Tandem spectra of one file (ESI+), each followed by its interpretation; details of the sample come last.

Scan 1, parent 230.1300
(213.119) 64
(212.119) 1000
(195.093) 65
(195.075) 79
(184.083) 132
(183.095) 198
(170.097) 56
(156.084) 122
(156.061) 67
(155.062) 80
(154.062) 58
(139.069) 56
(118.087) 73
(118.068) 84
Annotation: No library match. Ranked ion formulas (unconfirmed): C13H16N3O+ (score 0.18, explains 28%). Precursor loses H2O to 212.119. Fragments with one fitting formula: 170.097 C12H12N+. Retention 1.0 min.

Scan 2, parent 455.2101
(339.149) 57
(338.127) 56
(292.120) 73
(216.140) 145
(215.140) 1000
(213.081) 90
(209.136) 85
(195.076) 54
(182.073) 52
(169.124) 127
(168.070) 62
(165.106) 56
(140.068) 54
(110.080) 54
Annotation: Ion C20H31N4O8+, likely [M+H]+ of C20H30N4O8; structure open. This scan alone may not settle the call. Retention 2.3 min.
Ranked candidates for C20H30N4O8 [M+H]+: 18% CC(C)C(NC(=O)C1CCCN1C(=O)C(CCC(=O)O)NC(=O)C1CCC(=O)N1)C(=O)O (in silico); 82% not listed

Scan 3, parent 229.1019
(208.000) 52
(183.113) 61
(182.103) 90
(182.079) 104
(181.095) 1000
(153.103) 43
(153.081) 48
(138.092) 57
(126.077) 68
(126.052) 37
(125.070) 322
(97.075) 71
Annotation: Assigned ions: 181.095 C9H13N2O2+, 125.070 C6H9N2O+. Tentatively cyclo(methionylpropyl), CSCCC1NC(=O)C2CCCN2C1=O or a related isomer (C10H16N2O2S, [M+H]+). Retention 2.3 min.
Ranked candidates for C10H16N2O2S [M+H]+: 58% cyclo(methionylpropyl), CSCCC1NC(=O)C2CCCN2C1=O; 42% not listed

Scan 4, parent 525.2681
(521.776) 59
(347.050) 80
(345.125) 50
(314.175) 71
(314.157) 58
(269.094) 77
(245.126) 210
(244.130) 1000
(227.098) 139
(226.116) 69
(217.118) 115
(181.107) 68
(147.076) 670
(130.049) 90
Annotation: Assigned ions: 314.175 C19H24NO3+, 227.098 C5H15N4O6+, 147.076 C5H11N2O3+, 130.049 C5H8NO3+. Ion C23H37N6O8+, likely [M+H]+ of C23H36N6O8; structure open. Likely class: Polypeptides. Retention 2.7 min.
Ranked candidates for C23H36N6O8 [M+H]+: 6% CC(C)CC(NC(=O)CNC(=O)C1CCC(=O)N1)C(=O)N1CCCC1C(=O)NC(CCC(N)=O)C(=O)O (in silico); 4% CCC(C)C(NC(=O)CNC(=O)C1CCC(=O)N1)C(=O)N1CCCC1C(=O)NC(CCC(N)=O)C(=O)O (in silico); 90% not listed

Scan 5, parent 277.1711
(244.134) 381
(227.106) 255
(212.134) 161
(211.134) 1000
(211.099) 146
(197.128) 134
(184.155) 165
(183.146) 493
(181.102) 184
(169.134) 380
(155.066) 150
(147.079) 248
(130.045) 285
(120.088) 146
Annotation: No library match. Formula: undetermined. Retention 2.8 min.

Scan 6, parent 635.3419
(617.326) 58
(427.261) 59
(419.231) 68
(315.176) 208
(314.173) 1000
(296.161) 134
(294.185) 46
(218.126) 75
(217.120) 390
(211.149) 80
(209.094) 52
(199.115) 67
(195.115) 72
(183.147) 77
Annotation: Assigned ions: 296.161 C14H22N3O4+, 217.120 C10H13N6+, 211.149 C16H19+, 195.115 C15H15+. Ion C30H47N6O9+, likely [M+H]+ of C30H46N6O9; structure open. Retention 3.0 min.
Ranked candidates for C30H46N6O9 [M+H]+: 13% CC(C)CC(NC(=O)C1CCCN1C(=O)C1CCC(=O)N1)C(=O)N1CCCC1C(=O)N1CCCC1C(=O)NC(C(=O)O)C(C)O (in silico); 3% CCC(C)C(NC(=O)C1CCCN1C(=O)C1CCC(=O)N1)C(=O)N1CCCC1C(=O)N1CCCC1C(=O)NC(C(=O)O)C(C)O (in silico); 84% not listed

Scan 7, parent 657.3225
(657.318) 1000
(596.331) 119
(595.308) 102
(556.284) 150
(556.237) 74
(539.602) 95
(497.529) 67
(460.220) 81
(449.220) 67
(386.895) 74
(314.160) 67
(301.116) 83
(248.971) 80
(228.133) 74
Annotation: Ion C30H46N6NaO9+, likely [M+Na]+ of C30H46N6O9; structure open. This ion alone may not settle the call. Retention 3.1 min.

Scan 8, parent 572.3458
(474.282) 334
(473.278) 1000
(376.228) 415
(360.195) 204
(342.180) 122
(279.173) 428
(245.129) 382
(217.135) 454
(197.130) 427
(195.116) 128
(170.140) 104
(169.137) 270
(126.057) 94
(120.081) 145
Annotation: Assigned ions: 376.228 C25H30NO2+, 279.173 C20H23O+, 217.135 C13H17N2O+. Tentatively CC(C)CC(NC(=O)C(Cc1ccccc1)NC(=O)C1CCCN1C(=O)C1CCCN1C(=O)C(N)C(C)C)C(=O)O or a related isomer (C30H45N5O6, [M+H]+). Likely class: Polypeptides. Retention 3.7 min.
Ranked candidates for C30H45N5O6 [M+H]+: 54% CC(C)CC(NC(=O)C(Cc1ccccc1)NC(=O)C1CCCN1C(=O)C1CCCN1C(=O)C(N)C(C)C)C(=O)O; 5% CCC(C)C(NC(=O)C(Cc1ccccc1)NC(=O)C1CCCN1C(=O)C1CCCN1C(=O)C(N)C(C)C)C(=O)O (in silico); 41% not listed

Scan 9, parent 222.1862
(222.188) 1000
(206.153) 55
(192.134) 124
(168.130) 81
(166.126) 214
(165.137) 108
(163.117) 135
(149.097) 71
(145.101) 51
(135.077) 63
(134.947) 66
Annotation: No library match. Formula: undetermined. Fragments with one fitting formula: 149.097 C10H13O+. Retention 3.9 min.

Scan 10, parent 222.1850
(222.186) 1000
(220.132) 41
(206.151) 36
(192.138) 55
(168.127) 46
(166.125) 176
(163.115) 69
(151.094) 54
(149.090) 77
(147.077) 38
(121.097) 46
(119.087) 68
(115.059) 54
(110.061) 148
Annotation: Tentative composition C14H24NO+. Retention 3.9 min.

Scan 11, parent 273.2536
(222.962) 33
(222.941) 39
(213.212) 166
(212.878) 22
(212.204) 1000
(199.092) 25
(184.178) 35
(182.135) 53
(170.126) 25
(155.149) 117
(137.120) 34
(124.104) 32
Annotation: The ion is C15H33N2O2+. This scan alone may not settle the call. Some main peaks are unassigned, so the spectrum may be mixed. Retention 4.4 min.

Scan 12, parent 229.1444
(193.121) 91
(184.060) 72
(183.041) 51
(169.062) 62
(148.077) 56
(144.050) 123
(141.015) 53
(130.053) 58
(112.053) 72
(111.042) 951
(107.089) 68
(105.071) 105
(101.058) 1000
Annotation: The ion is C12H21O4+. This scan alone may not settle the call. Retention 4.6 min.
Ranked candidates for C12H20O4 [M+H]+: 32% 1,8-dioxacyclotetradecane-2,7-dione, O=C1CCCCC(=O)OCCCCCCO1; 5% C=CCCCCOC(=O)CCCCC(=O)O (in silico); 3% 6-cyclohexyloxy-6-oxohexanoic acid, O=C(O)CCCCC(=O)OC1CCCCC1; 60% not listed

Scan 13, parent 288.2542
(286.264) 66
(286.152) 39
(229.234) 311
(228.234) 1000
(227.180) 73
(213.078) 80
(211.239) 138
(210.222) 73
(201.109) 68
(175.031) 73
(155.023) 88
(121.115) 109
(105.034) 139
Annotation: The ion is C16H34NO3+. This scan alone may not settle the call. Retention 4.9 min.

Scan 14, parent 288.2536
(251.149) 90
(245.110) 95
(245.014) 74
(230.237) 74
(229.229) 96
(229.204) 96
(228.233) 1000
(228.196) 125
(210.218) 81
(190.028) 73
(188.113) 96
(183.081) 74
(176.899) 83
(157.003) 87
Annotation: Fragment formulas: 228.233 C14H30NO+, 228.196 C13H26NO2+. Ion C16H34NO3+, likely [M+H]+ of C16H33NO3; structure open. Retention 4.9 min.

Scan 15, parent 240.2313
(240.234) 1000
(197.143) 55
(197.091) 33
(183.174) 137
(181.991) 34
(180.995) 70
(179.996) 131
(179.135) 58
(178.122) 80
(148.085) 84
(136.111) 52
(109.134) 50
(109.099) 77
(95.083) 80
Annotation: Tentative composition C15H30NO+. This scan alone may not settle the call. Retention 5.0 min.

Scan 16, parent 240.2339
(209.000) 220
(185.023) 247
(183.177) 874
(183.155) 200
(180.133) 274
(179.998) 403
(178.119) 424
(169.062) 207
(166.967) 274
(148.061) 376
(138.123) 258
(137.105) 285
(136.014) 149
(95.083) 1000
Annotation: Tentative composition C15H30NO+. This scan alone may not settle the call. Retention 5.0 min.

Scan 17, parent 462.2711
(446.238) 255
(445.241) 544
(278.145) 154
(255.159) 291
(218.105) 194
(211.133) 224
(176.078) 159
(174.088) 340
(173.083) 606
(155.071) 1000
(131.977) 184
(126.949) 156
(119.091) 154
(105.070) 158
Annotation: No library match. Formula: undetermined. Fragments with one fitting formula: 105.070 C8H9+. Retention 5.5 min.

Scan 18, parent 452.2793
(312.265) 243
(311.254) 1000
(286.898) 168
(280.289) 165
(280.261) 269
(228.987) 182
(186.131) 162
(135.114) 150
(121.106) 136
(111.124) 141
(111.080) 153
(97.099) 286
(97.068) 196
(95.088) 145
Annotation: Main product ions: 280.261 C18H34NO+, 111.080 C7H11O+. Tentative composition C21H43NO7P+. Retention 5.5 min.

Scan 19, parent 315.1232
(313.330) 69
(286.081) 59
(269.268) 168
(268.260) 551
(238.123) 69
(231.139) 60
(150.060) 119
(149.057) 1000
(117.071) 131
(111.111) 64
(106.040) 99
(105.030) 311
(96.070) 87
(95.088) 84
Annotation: Tentative composition C18H19O5+. Some main peaks are unassigned, so the spectrum may be mixed. Retention 5.7 min.

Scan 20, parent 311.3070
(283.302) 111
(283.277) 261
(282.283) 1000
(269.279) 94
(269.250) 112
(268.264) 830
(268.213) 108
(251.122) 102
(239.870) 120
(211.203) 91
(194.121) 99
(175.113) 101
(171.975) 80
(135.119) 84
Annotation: Tentative composition C19H39N2O+. This scan alone may not settle the call. Some main peaks are unassigned, so the spectrum may be mixed. Retention 5.7 min.

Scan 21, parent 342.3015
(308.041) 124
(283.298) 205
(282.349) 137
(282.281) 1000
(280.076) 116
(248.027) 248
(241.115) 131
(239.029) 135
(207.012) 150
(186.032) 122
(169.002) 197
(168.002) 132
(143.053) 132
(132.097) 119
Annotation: Main product ions: 283.298 C19H39O+, 282.281 C18H36NO+. Tentative composition C20H40NO3+. Some main peaks are unassigned, so the spectrum may be mixed. Retention 5.7 min.

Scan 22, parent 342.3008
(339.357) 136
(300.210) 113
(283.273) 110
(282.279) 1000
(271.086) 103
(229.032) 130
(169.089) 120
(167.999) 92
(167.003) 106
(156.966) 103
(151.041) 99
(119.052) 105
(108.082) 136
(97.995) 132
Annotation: Tentative composition C20H40NO3+. Some main peaks are unassigned, so the spectrum may be mixed. Retention 5.7 min.

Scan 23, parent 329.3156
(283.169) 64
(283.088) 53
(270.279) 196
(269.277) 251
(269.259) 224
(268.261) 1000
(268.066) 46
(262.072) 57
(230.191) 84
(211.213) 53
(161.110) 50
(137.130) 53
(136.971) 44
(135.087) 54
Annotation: Fragments: 270.279 C17H36NO+, 269.259 C16H33N2O+, 268.261 C17H34NO+. Tentative composition C19H41N2O2+. Retention 5.7 min.
Ranked candidates for C19H40N2O2 [M+H]+: 17% N,N-dimethyl-3-(tetradecanoylamino)propan-1-amine oxide, CCCCCCCCCCCCCC(=O)NCCC[N+](C)(C)[O-]; 83% not listed

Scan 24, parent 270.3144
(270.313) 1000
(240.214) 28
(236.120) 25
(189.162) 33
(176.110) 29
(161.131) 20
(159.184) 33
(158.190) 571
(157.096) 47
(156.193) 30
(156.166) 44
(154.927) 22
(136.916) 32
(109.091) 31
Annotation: Tentative composition C18H40N+. Likely class: Organonitrogen compounds. Retention 5.8 min.

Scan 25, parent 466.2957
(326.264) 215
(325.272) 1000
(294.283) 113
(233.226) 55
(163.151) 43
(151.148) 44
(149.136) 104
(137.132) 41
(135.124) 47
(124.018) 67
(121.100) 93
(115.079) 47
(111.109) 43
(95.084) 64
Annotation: Tentative composition C22H45NO7P+. This scan alone may not settle the call. Retention 5.8 min.

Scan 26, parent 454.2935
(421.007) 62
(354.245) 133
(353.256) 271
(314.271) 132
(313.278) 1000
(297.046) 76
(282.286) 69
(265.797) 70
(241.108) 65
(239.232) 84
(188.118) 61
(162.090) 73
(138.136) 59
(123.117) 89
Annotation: Fragments: 314.271 C18H36NO3+, 162.090 C10H12NO+, 123.117 C9H15+. Tentative composition C21H45NO7P+. Some main peaks are unassigned, so the spectrum may be mixed. Retention 5.9 min.

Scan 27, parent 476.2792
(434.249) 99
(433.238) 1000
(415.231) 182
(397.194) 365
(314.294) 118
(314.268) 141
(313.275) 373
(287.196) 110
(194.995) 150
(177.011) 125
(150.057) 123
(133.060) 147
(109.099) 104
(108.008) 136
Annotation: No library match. Formula: undetermined. Retention 6.0 min.

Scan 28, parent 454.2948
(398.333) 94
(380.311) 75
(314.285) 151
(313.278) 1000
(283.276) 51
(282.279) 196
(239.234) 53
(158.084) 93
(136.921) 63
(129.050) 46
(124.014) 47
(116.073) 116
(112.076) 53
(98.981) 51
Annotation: Tentative composition C21H45NO7P+. Some main peaks are unassigned, so the spectrum may be mixed. Retention 6.0 min.

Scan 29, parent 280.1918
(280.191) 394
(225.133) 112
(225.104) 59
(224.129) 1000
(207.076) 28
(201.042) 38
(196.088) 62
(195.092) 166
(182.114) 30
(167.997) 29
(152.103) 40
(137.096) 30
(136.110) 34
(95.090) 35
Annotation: Ion C16H26NO3+, likely [M+H]+ of C16H25NO3; structure open. This scan alone may not settle the call. Retention 6.0 min.
Ranked candidates for C16H25NO3 [M+H]+: 13% Axomadol, COc1cccc(C2(O)CC(O)CCC2CN(C)C)c1; 87% not listed

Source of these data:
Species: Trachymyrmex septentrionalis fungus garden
Mass spectrometer: maXis
Study design: Fungus gardens of the ant Trachymyrmex septentrionalis were extracted and profiled by LC-MS/MS for metabolomics. Samples are numbered fungus garden extracts with no explicit treatment groups, alongside methanol blanks and standard mixes.
Sample metadata: method: C18 UHPLC, maXis Q-TOF ESI; material: fungus garden; extract: DCM:MeOH 2:1
Title: 20180213 NSF FGA metadata MassIVE
Tags: Fungus-growing Ants, Trachymyrmex septentrionalis
